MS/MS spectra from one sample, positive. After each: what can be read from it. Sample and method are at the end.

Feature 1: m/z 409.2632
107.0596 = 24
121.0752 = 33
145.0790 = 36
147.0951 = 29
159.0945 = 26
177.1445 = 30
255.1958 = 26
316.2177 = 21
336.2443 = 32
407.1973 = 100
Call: Unassigned. RT = 3.7 min

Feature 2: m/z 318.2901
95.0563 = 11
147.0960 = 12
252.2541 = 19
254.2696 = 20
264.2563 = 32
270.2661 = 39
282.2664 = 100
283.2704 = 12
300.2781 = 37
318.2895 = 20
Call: Mass differences fit H2O to 300.2781. RT = 4.6 min

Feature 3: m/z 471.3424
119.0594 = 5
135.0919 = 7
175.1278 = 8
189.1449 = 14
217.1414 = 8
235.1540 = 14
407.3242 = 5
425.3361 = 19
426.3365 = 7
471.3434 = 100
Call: Mass differences fit CH2O2 to 425.3361. Small ions: 135.0919 C8H11N2+. RT = 5.1 min

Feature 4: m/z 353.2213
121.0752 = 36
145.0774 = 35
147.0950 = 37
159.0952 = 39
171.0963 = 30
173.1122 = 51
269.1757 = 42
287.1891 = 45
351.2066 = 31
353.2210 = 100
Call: Not annotated. RT = 3.8 min

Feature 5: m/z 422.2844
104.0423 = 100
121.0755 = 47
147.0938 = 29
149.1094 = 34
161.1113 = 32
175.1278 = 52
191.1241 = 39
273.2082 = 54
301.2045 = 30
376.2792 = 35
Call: Mass differences fit CH2O2 to 376.2792. RT = 4.7 min

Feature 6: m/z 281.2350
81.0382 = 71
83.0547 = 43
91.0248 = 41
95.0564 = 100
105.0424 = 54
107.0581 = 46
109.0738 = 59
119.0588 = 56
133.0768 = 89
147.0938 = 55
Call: Not annotated. RT = 5.3 min

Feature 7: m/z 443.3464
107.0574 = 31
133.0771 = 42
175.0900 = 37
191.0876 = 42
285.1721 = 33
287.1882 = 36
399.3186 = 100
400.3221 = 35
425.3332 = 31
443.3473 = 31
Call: No confident match or formula. RT = 4.8 min

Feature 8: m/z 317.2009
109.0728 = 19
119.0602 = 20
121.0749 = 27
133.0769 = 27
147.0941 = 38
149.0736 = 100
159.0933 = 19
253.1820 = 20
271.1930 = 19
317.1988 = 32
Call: Small ions: 119.0602 C7H7N2+. RT = 4.3 min

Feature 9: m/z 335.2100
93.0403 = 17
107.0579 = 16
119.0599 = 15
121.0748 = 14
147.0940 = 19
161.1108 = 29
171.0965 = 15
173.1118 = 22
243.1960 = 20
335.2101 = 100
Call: Unassigned. RT = 4.6 min

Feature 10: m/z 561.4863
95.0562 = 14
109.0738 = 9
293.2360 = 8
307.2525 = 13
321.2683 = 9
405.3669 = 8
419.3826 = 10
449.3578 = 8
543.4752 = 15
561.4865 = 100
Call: Mass differences fit H2O to 543.4752. RT = 5.3 min

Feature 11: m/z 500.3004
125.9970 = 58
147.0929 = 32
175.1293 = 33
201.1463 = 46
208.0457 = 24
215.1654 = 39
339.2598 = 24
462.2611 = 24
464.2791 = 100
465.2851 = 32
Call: Mass differences fit 2 H2O to 464.2791. RT = 3.9 min

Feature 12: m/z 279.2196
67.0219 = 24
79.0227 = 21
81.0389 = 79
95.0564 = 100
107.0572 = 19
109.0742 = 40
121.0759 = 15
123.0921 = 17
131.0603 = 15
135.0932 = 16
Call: Small ions: 123.0921 C7H11N2+, 121.0759 C7H9N2+. RT = 5.0 min

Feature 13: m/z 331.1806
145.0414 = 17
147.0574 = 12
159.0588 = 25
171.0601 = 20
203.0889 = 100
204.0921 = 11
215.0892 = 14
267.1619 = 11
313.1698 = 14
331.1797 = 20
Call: Formula candidates: C14H27N4O3S+ (score 0.11, explains 43%). Mass differences fit H2O to 313.1698. RT = 4.0 min

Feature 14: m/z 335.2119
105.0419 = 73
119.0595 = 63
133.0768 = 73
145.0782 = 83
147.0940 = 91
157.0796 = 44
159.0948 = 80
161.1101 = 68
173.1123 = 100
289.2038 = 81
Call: No annotation. RT = 3.8 min

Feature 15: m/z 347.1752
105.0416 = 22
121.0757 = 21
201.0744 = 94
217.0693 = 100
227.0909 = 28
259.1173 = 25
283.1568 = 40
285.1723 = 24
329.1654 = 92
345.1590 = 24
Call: Small ions: 121.0757 C7H9N2+. RT = 3.9 min

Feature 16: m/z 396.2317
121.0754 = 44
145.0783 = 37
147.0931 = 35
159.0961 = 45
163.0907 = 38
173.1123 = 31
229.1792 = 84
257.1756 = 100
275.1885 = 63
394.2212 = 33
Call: Unknown. RT = 3.6 min

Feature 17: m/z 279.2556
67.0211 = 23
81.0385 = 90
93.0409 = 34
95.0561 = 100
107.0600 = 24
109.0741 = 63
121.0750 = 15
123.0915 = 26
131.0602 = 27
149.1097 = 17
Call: Small ions: 123.0915 C7H11N2+, 107.0600 C6H7N2+. RT = 5.0 min

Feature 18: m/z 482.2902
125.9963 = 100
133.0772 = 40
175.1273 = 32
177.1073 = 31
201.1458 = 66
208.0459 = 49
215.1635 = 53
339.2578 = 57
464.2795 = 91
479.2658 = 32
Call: Mass differences fit H2O to 464.2795. RT = 3.9 min

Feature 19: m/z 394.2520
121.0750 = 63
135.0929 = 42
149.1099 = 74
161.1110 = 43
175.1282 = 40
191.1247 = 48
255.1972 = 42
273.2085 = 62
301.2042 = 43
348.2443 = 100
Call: Unassigned. RT = 4.2 min

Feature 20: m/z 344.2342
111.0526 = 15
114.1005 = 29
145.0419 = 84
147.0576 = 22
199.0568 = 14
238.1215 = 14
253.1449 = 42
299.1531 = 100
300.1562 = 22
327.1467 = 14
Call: No confident match or formula. RT = 3.7 min

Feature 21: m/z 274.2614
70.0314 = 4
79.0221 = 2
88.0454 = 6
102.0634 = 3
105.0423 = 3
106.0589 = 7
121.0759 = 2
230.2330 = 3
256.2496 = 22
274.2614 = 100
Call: Mass differences fit H2O to 256.2496. RT = 4.2 min

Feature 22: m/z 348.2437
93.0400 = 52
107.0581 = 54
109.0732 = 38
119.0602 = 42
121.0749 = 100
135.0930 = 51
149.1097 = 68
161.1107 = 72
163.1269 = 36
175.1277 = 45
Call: Small ions: 119.0602 C7H7N2+. RT = 4.2 min

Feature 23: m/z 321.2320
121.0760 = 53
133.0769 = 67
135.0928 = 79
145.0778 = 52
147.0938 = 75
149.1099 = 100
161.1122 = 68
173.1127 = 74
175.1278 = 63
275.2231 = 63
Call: Small ions: 121.0760 C7H9N2+. RT = 4.0 min

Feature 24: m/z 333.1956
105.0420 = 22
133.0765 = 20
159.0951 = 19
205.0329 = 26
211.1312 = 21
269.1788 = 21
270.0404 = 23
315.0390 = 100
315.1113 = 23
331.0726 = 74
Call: Mass differences fit CH2O2 + H2O to 269.1788. Small ions: 133.0765 C8H9N2+. RT = 3.7 min

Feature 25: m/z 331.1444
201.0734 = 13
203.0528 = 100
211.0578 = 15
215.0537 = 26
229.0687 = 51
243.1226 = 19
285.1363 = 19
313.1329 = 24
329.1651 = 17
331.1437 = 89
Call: Mass differences fit H2O to 313.1329. RT = 4.3 min

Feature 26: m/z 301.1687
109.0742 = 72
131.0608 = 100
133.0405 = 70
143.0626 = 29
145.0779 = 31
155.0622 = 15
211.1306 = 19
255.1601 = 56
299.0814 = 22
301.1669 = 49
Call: Small ions: 131.0608 C8H7N2+. RT = 4.5 min

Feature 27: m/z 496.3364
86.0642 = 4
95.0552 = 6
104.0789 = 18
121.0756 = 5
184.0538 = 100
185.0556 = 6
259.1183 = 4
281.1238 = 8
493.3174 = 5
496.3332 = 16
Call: Formula candidates: C30H46N3OS+ (score 0.15, explains 41%). Small ions: 121.0756 C7H9N2+. RT = 5.1 min

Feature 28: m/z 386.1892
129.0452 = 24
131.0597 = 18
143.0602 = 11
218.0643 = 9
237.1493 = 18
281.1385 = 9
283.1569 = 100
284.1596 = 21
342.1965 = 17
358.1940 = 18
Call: Mass differences fit CO to 358.1940. Small ions: 143.0602 C9H7N2+, 129.0452 C8H5N2+. RT = 3.8 min

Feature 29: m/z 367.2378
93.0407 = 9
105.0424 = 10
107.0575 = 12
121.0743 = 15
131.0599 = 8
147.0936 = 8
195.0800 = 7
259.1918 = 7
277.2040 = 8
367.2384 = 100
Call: Small ions: 131.0599 C8H7N2+. RT = 4.2 min

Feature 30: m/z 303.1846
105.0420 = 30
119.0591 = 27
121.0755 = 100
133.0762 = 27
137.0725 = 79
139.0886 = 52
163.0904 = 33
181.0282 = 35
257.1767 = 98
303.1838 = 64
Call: Small ions: 133.0762 C8H9N2+. RT = 4.6 min

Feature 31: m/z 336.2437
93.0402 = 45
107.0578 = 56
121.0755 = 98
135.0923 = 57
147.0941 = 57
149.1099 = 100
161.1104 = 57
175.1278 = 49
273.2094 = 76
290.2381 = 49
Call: Mass differences fit CH2O2 to 290.2381. Small ions: 121.0755 C7H9N2+. RT = 4.3 min

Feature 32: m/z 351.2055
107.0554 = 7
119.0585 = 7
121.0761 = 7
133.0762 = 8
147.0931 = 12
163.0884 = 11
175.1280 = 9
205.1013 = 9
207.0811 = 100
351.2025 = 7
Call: Small ions: 133.0762 C8H9N2+, 121.0761 C7H9N2+. RT = 4.4 min

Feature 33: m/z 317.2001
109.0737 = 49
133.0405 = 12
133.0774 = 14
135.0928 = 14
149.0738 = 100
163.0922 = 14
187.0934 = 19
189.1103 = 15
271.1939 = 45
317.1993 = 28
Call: Mass differences fit CH2O2 to 271.1939. RT = 5.0 min

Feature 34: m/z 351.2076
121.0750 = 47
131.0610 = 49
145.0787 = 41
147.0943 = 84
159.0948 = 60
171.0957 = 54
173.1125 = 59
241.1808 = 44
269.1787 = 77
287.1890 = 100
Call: Best ion formula, uncertain: C22H27N2O2+. A better scan would help confirm this. Much of the strong signal is not assigned to this ion. RT = 3.9 min

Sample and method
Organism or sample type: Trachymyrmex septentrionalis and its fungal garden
Instrument: impact HD
Chamber: bottom
Material: fungus garden
Latitude and longitude as deposited: 39.71 N, 74.66 W
Extract: dichloromethane:methanol 2:1
Dataset: Trachymyrmex septentrionalis fungus gardens - NJ2017-NC2019
